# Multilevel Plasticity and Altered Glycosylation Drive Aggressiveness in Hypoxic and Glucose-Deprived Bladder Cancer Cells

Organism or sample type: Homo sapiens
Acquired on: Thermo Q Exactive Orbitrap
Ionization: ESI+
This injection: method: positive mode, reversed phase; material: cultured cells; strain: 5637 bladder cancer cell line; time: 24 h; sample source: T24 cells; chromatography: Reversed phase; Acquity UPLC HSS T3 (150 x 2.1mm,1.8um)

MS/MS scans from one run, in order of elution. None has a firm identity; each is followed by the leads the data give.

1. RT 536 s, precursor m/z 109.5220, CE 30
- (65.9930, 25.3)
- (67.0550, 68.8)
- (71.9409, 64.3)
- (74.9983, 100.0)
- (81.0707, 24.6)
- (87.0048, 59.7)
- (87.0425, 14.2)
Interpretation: Unknown. The spectrum may be mixed.

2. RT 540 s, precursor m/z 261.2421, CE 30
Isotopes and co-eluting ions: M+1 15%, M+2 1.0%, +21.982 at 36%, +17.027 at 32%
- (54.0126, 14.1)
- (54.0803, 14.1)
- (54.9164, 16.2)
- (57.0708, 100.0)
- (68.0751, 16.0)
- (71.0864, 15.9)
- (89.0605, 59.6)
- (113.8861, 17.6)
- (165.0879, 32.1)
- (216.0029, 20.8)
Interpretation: Ion formula probably C15H33O3+. Estimated probability 0.82.
Peaks:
  57.0708: C4H9+
  71.0864: C5H11+

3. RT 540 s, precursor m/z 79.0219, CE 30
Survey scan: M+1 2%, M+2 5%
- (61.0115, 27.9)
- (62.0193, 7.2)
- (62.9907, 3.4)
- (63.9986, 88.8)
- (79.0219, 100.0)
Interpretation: Ion formula probably C2H7OS+. Estimated probability 0.90.
Structure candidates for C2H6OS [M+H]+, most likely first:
  Dimethyl sulfoxide, C[S+](C)[O-] (0.41)
  2-Mercaptoethanol, OCCS (0.04)
  not listed (0.55)
Peaks:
  61.0115: C2H5S+ (H2O lost)
  79.0219: precursor

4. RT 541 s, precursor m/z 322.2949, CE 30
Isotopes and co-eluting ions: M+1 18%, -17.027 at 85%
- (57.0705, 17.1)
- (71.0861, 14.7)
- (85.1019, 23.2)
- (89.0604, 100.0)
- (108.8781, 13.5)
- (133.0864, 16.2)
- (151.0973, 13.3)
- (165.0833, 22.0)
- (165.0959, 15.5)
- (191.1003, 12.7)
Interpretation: Tentatively 2-[2-(2-undecoxyethoxy)ethoxy]ethanol, CCCCCCCCCCCOCCOCCOCCO or a related isomer (C17H36O4, [M+NH4]+). Likely class: Organooxygen compounds. Estimated probability 0.69.
Structure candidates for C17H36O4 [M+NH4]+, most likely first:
  2-[2-(2-undecoxyethoxy)ethoxy]ethanol, CCCCCCCCCCCOCCOCCOCCO (0.69)
  not listed (0.31)
Peaks:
  57.0705: C4H9+
  71.0861: C5H11+
  85.1019: C6H13+
  151.0973: C6H15O4+

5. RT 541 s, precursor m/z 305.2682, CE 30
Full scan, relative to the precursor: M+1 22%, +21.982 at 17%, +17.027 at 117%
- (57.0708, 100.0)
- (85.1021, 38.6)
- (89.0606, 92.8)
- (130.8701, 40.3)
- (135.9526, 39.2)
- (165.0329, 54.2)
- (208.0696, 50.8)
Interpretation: Likely formula C17H36O4 ([M+H]+, ion C17H37O4+). Estimated probability 0.81.
Structure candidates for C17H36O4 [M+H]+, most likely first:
  2-[2-(2-undecoxyethoxy)ethoxy]ethanol, CCCCCCCCCCCOCCOCCOCCO (0.43)
  not listed (0.57)
Peaks:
  57.0708: C4H9+
  85.1021: C6H13+

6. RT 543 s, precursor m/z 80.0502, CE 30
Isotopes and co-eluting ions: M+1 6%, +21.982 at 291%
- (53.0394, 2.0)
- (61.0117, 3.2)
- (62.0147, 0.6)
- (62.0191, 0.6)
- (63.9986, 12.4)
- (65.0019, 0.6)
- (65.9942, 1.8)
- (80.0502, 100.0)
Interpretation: Neutral losses: HCN to 53.0394. Fragments with one fitting formula: 53.0394 C4H5+.

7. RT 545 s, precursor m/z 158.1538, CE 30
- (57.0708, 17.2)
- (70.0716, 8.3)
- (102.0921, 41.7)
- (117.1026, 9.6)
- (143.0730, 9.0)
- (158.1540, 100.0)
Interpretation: Likely formula C9H19NO ([M+H]+, ion C9H20NO+). Estimated probability 0.79. The spectrum may be mixed.
Structure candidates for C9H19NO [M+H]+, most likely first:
  N,N-dibutylformamide, CCCCN(C=O)CCCC (0.38)
  N-tert-butyl-2,2-dimethylpropanamide, CC(C)(C)NC(=O)C(C)(C)C (0.06)
  not listed (0.56)
Peaks:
  57.0708: C4H9+
  102.0921: C5H12NO+ (C4H8 lost)
  158.1540: precursor

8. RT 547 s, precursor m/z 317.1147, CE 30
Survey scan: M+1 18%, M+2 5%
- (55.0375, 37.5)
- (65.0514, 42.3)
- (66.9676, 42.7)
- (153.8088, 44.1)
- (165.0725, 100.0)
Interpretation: The ion is C16H22KO4+. Another ion of the same compound would help confirm this. Some main peaks are unassigned, so the spectrum may be mixed.

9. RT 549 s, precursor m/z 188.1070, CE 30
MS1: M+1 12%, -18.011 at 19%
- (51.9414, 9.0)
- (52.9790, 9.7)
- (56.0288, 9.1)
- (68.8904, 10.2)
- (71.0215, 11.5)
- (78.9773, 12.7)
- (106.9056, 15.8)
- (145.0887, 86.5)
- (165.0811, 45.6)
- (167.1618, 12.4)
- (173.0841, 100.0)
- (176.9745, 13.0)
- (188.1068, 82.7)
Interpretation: The ion is C12H14NO+. A better scan would help confirm this. Estimated probability 0.94.
Peaks:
  145.0887: C10H11N+•
  173.0841: C11H11NO+•
  188.1068: precursor

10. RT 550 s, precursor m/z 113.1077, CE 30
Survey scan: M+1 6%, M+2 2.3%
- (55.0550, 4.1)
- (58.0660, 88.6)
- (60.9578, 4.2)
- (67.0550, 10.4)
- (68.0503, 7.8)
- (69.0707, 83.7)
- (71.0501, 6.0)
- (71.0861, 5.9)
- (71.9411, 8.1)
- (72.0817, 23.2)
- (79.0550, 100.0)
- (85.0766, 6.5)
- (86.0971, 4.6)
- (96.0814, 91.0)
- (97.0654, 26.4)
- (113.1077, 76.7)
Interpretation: Likely formula C6H12N2 ([M+H]+, ion C6H13N2+). Estimated probability 0.71.
Peaks:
  55.0550: C4H7+ (C2H6N2 lost)
  58.0660: C3H8N+ (C3H5N lost)
  67.0550: C5H7+ (CH6N2 lost)
  68.0503: C4H6N+ (C2H7N lost)
  69.0707: C5H9+ (CH4N2 lost)
  71.0861: C5H11+ (CH2N2 lost)
  72.0817: C4H10N+ (C2H3N lost)
  85.0766: C4H9N2+ (C2H4 lost)
  86.0971: C5H12N+ (HCN lost)
  96.0814: C6H10N+ (NH3 lost)
  113.1077: precursor

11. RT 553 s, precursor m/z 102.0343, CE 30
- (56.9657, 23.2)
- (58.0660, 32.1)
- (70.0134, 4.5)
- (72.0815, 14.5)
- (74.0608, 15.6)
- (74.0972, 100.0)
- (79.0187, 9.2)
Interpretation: No annotation. The spectrum may be mixed.

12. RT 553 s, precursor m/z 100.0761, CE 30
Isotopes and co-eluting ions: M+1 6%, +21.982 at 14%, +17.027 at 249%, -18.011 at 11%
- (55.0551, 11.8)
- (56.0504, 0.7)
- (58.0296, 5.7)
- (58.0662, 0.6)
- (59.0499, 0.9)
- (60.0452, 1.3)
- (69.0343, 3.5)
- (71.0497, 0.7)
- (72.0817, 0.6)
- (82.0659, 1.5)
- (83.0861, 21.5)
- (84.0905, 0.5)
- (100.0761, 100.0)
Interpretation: Ion formula probably C5H10NO+.

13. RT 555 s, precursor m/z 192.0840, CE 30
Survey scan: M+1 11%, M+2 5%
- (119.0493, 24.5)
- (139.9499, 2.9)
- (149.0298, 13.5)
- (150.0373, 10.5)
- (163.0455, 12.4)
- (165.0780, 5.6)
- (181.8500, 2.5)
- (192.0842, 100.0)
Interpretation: The ion is C11H14NS+. A better scan would help confirm this. Estimated probability 0.97.
Peaks:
  149.0298: C8H7NS+•
  150.0373: C8H8NS+ (C3H6 lost)
  163.0455: C9H9NS+•
  192.0842: precursor

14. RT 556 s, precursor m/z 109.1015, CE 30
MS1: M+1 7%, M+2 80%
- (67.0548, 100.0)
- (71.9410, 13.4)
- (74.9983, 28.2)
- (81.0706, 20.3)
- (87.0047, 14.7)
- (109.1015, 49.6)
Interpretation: Ion formula probably C8H13+. Estimated probability 0.80.
Peaks:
  67.0548: C5H7+ (C3H6 lost)
  81.0706: C6H9+ (C2H4 lost)
  109.1015: precursor

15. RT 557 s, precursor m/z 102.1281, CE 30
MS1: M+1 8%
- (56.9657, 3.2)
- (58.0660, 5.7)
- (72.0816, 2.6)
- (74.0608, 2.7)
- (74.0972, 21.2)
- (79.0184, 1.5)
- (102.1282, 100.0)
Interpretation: Likely Triethylamine, CCN(CC)CC (C6H15N, [M+H]+). Likely class: Organonitrogen compounds. Estimated probability 0.75.
Structure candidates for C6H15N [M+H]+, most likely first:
  Triethylamine, CCN(CC)CC (0.75)
  not listed (0.25)
Peaks:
  58.0660: C3H8N+ (C3H8 lost)
  72.0816: C4H10N+ (C2H6 lost)
  74.0972: C4H12N+ (C2H4 lost)
  102.1282: precursor

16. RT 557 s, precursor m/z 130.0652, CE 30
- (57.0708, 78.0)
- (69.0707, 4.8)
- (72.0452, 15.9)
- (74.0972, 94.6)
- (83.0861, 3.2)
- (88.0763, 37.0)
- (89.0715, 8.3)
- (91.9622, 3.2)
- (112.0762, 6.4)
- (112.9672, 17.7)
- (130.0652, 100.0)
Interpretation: Fragments with one fitting formula: 69.0707 C5H9+, 57.0708 C4H9+. The spectrum may be mixed.

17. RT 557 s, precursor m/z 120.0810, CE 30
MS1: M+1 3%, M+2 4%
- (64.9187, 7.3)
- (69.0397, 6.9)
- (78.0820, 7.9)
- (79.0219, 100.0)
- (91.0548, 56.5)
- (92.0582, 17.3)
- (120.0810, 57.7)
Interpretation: Ion formula probably C8H10N+. A better scan would help confirm this. Some main peaks are unassigned, so the spectrum may be mixed.

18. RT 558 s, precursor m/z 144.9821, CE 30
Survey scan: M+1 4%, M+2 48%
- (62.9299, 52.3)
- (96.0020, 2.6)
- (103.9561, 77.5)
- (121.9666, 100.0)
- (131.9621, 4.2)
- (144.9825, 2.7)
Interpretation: Reads as inorganic or metal-containing ion. Estimated probability 0.80.

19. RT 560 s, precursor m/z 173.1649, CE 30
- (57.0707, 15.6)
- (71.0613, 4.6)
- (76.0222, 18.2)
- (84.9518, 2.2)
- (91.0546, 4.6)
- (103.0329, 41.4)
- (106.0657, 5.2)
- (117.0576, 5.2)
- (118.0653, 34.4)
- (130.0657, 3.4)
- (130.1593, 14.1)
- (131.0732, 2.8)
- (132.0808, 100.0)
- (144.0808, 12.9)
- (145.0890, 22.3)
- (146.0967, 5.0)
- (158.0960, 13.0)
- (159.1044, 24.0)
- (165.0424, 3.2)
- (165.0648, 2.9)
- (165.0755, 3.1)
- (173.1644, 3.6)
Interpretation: Fragments with one fitting formula: 130.1593 C8H20N+, 57.0707 C4H9+. The spectrum may be mixed.
